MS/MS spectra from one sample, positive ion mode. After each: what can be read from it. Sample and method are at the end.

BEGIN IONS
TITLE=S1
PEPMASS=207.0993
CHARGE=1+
105.070 8 C8H9+
119.086 10 C9H11+
133.065 6 C9H9O+
133.101 8 C10H13+
147.081 14 C10H11O+
148.076 6
161.096 13
189.090 6
190.086 8
207.100 100 C10H16NaO3+ precursor
END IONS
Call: C10H16NaO3+; most likely C10H16O3 as [M+Na]+. No structure assigned. RT = 267 s

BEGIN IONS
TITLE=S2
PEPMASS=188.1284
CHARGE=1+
79.055 6 C6H7+
83.086 13 C6H11+
97.102 28 C7H13+
107.086 30 C8H11+
124.112 13 C8H14N+
125.096 41 C8H13O+
135.081 26 C9H11O+
142.123 22 C8H16NO+
153.091 20 C9H13O2+
170.118 100 C9H16NO2+
END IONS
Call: [M+H]+ of C9H17NO3; best candidate, uncertain: 9-amino-9-oxononanoic acid, NC(=O)CCCCCCCC(=O)O. RT = 247 s.
Possible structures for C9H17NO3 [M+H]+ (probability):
  0.52 9-amino-9-oxononanoic acid, NC(=O)CCCCCCCC(=O)O
  0.07 8-amino-7-oxononanoic acid, CC(N)C(=O)CCCCCC(=O)O
  0.05 8-amino-2-methyl-8-oxooctanoic acid, CC(CCCCCC(N)=O)C(=O)O
  0.36 other

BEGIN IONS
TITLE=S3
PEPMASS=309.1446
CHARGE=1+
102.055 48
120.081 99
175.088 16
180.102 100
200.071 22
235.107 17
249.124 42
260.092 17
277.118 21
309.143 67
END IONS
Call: Mass differences fit CH4O to 277.118, C2H4O2 to 249.124, C5H7NO3 to 180.102. Ranked ion formulas (unconfirmed): C15H21N2O5+ (59% of fragment height). If right, neutral C15H20N2O5, [M+H]+. Under C15H21N2O5+: assigned ions: 260.092 C14H14NO4+, 249.124 C13H17N2O3+, 200.071 C12H10NO2+, 180.102 C10H14NO2+, 175.088 C10H11N2O+, 120.081 C8H10N+, 102.055 C4H8NO2+. RT = 268 s

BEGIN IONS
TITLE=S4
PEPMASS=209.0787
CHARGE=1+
93.070 13 C7H9+
107.086 12 C8H11+
121.065 17 C8H9O+
135.081 15 C9H11O+
149.060 22 C9H9O2+
149.096 22
163.076 21
163.112 12
191.104 10
209.079 100 C9H14NaO4+ precursor
END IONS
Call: C9H14NaO4+; most likely C9H14O4 as [M+Na]+. No structure assigned. This ion alone may not settle the call. RT = 241 s

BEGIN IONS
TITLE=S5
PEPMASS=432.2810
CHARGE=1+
87.045 5 C4H7O2+
89.060 100 C4H9O2+ (*CCOCCO)
133.086 65 C6H13O3+ (*CCOCCOCCO)
177.112 21 C8H17O4+ (*CCOCCOCCOCCO)
415.254 15 C18H39O10+
END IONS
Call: [M+NH4]+ of C18H38O10, probably Nonaethylene glycol, OCCOCCOCCOCCOCCOCCOCCOCCOCCO. RT = 237 s.
Possible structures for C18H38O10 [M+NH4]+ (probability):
  0.88 Nonaethylene glycol, OCCOCCOCCOCCOCCOCCOCCOCCOCCO
  0.12 other

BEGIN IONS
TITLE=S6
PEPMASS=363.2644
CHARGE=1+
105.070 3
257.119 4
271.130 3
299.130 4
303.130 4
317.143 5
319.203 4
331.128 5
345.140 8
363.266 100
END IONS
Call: Fragments with one fitting formula: 105.070 C8H9+. RT = 256 s

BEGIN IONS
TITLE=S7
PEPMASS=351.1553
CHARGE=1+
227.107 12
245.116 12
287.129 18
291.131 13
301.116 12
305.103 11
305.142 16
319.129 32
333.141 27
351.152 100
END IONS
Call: No confident match or formula. RT = 261 s

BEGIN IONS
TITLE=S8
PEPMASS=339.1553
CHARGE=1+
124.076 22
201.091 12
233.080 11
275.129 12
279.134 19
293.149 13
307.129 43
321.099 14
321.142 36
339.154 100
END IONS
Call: Mass differences fit CH4O to 307.129, C2H4O2 to 279.134. Fragments with one fitting formula: 124.076 C7H10NO+. RT = 243 s

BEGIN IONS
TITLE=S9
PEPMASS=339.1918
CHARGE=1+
234.113 1 C13H16NO3+
251.139 29 C13H19N2O3+
264.148 2
265.155 8 C14H21N2O3+
293.150 2 C15H21N2O4+
307.129 1
309.145 7 C15H21N2O5+
321.143 2
324.168 36 C16H24N2O5+•
339.192 100 C17H27N2O5+ precursor
END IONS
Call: Tentative composition C17H27N2O5+. RT = 251 s

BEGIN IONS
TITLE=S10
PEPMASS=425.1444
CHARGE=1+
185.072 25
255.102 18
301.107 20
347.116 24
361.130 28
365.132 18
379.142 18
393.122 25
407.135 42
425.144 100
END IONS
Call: Mass differences fit H2O to 407.135, CH2O2 + H2O to 361.130. RT = 257 s

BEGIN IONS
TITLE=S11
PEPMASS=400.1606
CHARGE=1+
136.076 66
203.107 50 C13H15O2+
319.118 97 C17H19O6+
337.128 81 C17H21O7+
347.113 49 C18H19O7+
350.123 48
365.122 100
368.134 54
382.146 68
383.133 72
END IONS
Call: Tentative composition C18H26NO9+. RT = 258 s

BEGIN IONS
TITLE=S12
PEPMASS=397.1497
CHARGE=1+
213.092 20 C14H13O2+
273.113 22 C16H17O4+
301.106 20
319.122 21
333.136 22
347.119 24
361.129 25 C19H21O7+
365.134 36
379.145 37
397.153 100 C19H25O9+ precursor
END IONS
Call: C19H25O9+; most likely C19H24O9 as [M+H]+. No structure assigned. RT = 260 s

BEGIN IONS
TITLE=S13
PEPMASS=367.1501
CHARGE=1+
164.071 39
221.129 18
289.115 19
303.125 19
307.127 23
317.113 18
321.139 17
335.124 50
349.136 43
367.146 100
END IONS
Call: Mass differences fit CH4O to 335.124, C8H13NO5 to 164.071. RT = 237 s

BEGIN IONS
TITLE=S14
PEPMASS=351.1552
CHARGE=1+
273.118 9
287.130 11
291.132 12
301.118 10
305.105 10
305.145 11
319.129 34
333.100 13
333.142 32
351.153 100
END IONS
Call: Mass differences fit CH4O to 319.129. RT = 239 s

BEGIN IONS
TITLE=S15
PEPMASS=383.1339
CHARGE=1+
215.107 25 C14H15O2+
231.102 30 C14H15O3+
259.097 24 C15H15O4+
277.107 23
305.104 26
319.119 28 C17H19O6+
337.131 20
351.114 24
365.126 43
383.134 100 C18H23O9+ precursor
END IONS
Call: C18H23O9+; most likely C18H22O9 as [M+H]+. No structure assigned. RT = 256 s

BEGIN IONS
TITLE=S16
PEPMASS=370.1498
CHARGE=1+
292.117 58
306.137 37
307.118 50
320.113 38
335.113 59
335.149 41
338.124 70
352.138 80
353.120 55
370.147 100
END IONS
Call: Mass differences fit CH4O to 338.124, H2O + NH3 to 335.113. RT = 267 s

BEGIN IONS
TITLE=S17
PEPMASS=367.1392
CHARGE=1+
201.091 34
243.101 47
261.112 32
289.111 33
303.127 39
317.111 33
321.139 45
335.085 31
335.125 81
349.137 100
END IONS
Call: No annotation. RT = 244 s

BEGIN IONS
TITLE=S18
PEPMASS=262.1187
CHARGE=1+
69.071 13 C5H9+
86.097 9 C5H12N+
149.035 7 C7H5N2O2+
172.133 5
200.128 6
202.061 12 C10H8N3O2+
217.097 38 C12H13N2O2+
220.072 23 C10H10N3O3+
234.124 17 C12H16N3O2+
262.119 100 C13H16N3O3+ precursor
END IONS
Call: [M+H]+ of C13H15N3O3, probably Imazapyr, CC(C)C1(C)NC(c2ncccc2C(=O)O)=NC1=O. Likely class: Carboxylic acids and derivatives. RT = 239 s.
Possible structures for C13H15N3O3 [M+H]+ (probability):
  0.84 Imazapyr, CC(C)C1(C)NC(c2ncccc2C(=O)O)=NC1=O
  0.16 other

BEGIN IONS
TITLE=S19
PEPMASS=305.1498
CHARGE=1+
173.096 8 C12H13O+
185.096 8 C13H13O+
231.102 7 C14H15O3+
259.098 9 C15H15O4+
259.135 9
260.128 12 C15H18NO3+
273.122 14
287.100 12
287.137 22
305.149 100 C16H21N2O4+ precursor
END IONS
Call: The ion is C16H21N2O4+. This scan alone may not settle the call. RT = 249 s

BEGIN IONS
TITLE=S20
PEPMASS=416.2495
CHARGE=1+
59.050 17 C3H7O+
89.060 37 C4H9O2+
117.055 100 C5H9O3+
133.086 25 C6H13O3+
161.081 12 C7H13O4+
177.112 8 C8H17O4+
399.223 7
END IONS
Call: [M+NH4]+ of C17H34O10; a weak lead is COC(=O)COCCOCCOCCOCCOCCOCCOCCO or something close to it. Likely class: Carboxylic acids and derivatives. RT = 265 s.
Possible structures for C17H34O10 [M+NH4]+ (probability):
  0.38 COC(=O)COCCOCCOCCOCCOCCOCCOCCO
  0.62 other

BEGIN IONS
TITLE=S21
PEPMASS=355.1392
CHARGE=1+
203.106 27
217.086 34
231.101 35
277.110 30
291.125 31 C16H19O5+
309.145 27
319.119 33 C17H19O6+
323.122 47
337.139 60
355.140 100 C17H23O8+ precursor
END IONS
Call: C17H23O8+; most likely C17H22O8 as [M+H]+. No structure assigned. This scan alone may not settle the call. RT = 240 s.
Possible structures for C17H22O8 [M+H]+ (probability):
  0.24 CC(=O)OCC1=C2C(=CC3(C)CCC(O)(O3)C(C)(O)CC2O)OC1=O
  0.76 other

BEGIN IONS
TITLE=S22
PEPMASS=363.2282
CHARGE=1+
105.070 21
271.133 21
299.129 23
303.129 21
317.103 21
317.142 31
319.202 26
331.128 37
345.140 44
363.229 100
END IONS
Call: Tentative composition C20H31N2O4+. This ion alone may not settle the call. RT = 252 s

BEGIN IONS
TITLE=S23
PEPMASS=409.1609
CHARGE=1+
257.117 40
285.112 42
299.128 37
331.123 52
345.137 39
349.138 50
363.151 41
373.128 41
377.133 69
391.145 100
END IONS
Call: Unassigned. RT = 255 s

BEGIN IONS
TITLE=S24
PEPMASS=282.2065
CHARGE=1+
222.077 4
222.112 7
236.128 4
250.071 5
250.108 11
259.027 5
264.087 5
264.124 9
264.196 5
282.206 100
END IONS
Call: Tentative composition C16H28NO3+. This scan alone may not settle the call. RT = 239 s

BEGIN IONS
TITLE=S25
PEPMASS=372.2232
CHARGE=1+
59.050 18 C3H7O+
89.060 32 C4H9O2+ (*CCOCCO)
117.055 100 C5H9O3+
133.086 21 C6H13O3+ (*CCOCCOCCO)
153.055 4 C8H9O3+
161.081 10 C7H13O4+
177.112 6 C8H17O4+ (*CCOCCOCCOCCO)
340.085 5
355.197 9 C15H31O9+
372.223 9 C15H34NO9+ precursor
END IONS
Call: [M+NH4]+ of C15H30O9, probably COC(=O)COCCOCCOCCOCCOCCOCCO. RT = 250 s.
Possible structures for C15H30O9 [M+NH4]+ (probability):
  0.72 COC(=O)COCCOCCOCCOCCOCCOCCO
  0.05 O=C(O)CCOCCOCCOCCOCCOCCOCCO
  0.23 other

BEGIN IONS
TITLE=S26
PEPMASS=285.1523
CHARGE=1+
61.011 12 C2H5S+
91.055 5 C7H7+
93.070 5 C7H9+
97.065 5 C6H9O+
119.086 15 C9H11+
159.117 4 C12H15+
195.138 4 C12H19O2+
225.090 4
225.131 13 C13H21OS+
285.152 100 C15H25O3S+ precursor
END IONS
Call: Tentative composition C15H25O3S+. RT = 245 s

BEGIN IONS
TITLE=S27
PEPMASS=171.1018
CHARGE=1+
57.034 100 C3H5O+
79.055 62 C6H7+
89.071 21
97.065 45 C6H9O+
107.086 90 C8H11+
111.044 24 C6H7O2+
125.096 55 C8H13O+
135.081 22 C9H11O+
153.091 89 C9H13O2+
171.101 18 C9H15O3+ precursor
END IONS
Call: C9H15O3+; most likely C9H14O3 as [M+H]+. No structure assigned. RT = 252 s.
Possible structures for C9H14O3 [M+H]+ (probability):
  0.10 5-(3-oxopentyl)oxolan-2-one, CCC(=O)CCC1CCC(=O)O1
  0.90 other

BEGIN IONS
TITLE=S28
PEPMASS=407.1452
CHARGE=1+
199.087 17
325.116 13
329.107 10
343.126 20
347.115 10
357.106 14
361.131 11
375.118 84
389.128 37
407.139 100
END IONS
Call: No confident match or formula. RT = 239 s

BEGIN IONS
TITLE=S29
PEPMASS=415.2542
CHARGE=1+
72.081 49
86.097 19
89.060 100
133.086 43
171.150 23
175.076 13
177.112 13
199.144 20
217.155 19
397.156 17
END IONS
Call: Fragments with one fitting formula: 171.150 C9H19N2O+, 133.086 C6H13O3+, 89.060 C4H9O2+, 86.097 C5H12N+, 72.081 C4H10N+. RT = 238 s

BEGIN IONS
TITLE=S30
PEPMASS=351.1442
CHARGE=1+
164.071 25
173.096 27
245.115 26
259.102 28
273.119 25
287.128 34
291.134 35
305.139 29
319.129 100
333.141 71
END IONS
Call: Mass differences fit CH2O2 to 305.139, CH2O2 + H2O to 287.128. Fragments with one fitting formula: 173.096 C12H13O+. RT = 253 s

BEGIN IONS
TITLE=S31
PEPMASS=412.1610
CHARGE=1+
70.066 49
86.097 65
274.109 47 C15H16NO4+
331.119 58 C18H19O6+
334.130 54 C17H20NO6+
349.129 80 C18H21O7+
377.121 86
380.133 84
394.150 100 C19H24NO8+
395.130 71
END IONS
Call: Tentative composition C19H26NO9+. RT = 246 s

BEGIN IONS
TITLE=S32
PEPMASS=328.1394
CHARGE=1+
161.096 100 C11H13O+
195.102 50 C11H15O3+
208.097 41 C11H14NO3+
222.113 36 C12H16NO3+
250.108 62 C13H16NO4+
268.118 48 C13H18NO5+
278.102 57 C14H16NO5+
296.114 86 C14H18NO6+
310.129 84
311.112 41
END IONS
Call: C15H22NO7+; most likely C15H21NO7 as [M+H]+. No structure assigned. RT = 265 s

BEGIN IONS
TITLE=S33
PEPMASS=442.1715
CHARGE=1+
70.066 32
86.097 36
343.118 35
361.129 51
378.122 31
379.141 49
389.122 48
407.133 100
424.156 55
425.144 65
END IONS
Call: Fragments with one fitting formula: 86.097 C5H12N+, 70.066 C4H8N+. RT = 248 s

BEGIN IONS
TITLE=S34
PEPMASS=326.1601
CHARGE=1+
74.024 29 C2H4NO2+
95.086 33 C7H11+
175.112 25 C12H15O+
193.123 17 C12H17O2+
202.123 17 C13H16NO+
203.107 26 C13H15O2+
248.128 22 C14H18NO3+
266.139 16 C14H20NO4+
280.154 48
326.160 100 C16H24NO6+ precursor
END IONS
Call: C16H24NO6+; most likely C16H23NO6 as [M+H]+. No structure assigned. Likely class: Carboxylic acids and derivatives. RT = 265 s.
Possible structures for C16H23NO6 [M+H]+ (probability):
  0.08 COC(=O)C(C)C=CC=C(C)C1CNC(C(=O)O)C1CC(=O)O (in silico)
  0.04 CC(=CC=CC(C)(C)C(=O)O)C1CNC(C(=O)O)C1CC(=O)O
  0.03 COC(=O)C1NCC(C(C)=CC=CC(C)C(=O)O)C1CC(=O)O (in silico)
  0.03 COC(=O)CC1C(C(C)=CC=CC(C)C(=O)O)CNC1C(=O)O (in silico)
  0.82 other

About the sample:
Source given for the study: environmental samples
Study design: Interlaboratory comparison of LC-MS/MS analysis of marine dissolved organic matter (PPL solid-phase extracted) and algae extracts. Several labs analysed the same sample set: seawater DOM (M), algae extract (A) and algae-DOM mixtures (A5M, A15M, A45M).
Extract: PPL solid-phase extraction
Material: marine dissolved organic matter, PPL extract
Method: laboratory 7
Dataset: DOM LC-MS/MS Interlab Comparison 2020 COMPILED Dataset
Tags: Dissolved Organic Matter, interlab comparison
